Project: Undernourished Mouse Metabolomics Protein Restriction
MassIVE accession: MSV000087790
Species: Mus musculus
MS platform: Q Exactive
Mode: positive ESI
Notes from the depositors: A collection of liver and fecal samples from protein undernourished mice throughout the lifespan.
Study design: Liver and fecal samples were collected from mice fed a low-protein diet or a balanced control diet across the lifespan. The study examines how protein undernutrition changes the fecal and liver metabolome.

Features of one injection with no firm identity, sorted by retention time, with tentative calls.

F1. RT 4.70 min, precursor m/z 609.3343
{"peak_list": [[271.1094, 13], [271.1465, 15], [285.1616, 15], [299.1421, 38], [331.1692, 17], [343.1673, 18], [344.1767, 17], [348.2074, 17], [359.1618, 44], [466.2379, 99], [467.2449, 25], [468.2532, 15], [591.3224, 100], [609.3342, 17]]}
Likely formula C33H44N4O7 ([M+H]+, ion C33H45N4O7+). This scan alone may not settle the call.
Peak formulas, by exact mass: m/z 609.3342 C33H45N4O7+ precursor; m/z 591.3224 C33H43N4O6+ loss of H2O; m/z 348.2074 C22H26N3O+; m/z 344.1767 C22H22N3O+

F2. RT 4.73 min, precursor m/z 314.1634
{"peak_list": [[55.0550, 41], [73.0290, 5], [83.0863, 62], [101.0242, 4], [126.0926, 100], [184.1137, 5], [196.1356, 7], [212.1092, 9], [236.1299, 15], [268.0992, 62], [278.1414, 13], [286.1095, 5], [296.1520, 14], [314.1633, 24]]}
Tentative composition C15H24NO6+. This scan alone may not settle the call.
Peak formulas, by exact mass: m/z 314.1633 C15H24NO6+ precursor; m/z 296.1520 C15H22NO5+ loss of H2O; m/z 278.1414 C15H20NO4+ loss of 2 H2O; m/z 236.1299 C13H18NO3+ loss of C2H6O3; m/z 212.1092 C14H14NO+; m/z 184.1137 C13H14N+; m/z 126.0926 C7H12NO+; m/z 101.0242 C4H5O3+; m/z 83.0863 C6H11+; m/z 73.0290 C3H5O2+; m/z 55.0550 C4H7+

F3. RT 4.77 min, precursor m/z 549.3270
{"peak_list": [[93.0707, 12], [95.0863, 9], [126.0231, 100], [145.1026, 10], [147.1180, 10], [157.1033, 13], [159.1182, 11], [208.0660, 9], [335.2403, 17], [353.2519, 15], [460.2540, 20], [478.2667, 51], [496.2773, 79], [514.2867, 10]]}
Likely formula C26H45NO8S ([M+NH4]+, ion C26H49N2O8S+). This scan alone may not settle the call.
Peak formulas, by exact mass: m/z 514.2867 C26H44NO7S+ loss of H2O + NH3; m/z 496.2773 C26H42NO6S+ loss of 2 H2O + NH3; m/z 478.2667 C26H40NO5S+ loss of H9NO3; m/z 460.2540 C26H38NO4S+ loss of H11NO4; m/z 159.1182 C12H15+; m/z 157.1033 C9H17S+; m/z 147.1180 C11H15+; m/z 126.0231 C2H8NO3S+; m/z 95.0863 C7H11+; m/z 93.0707 C7H9+
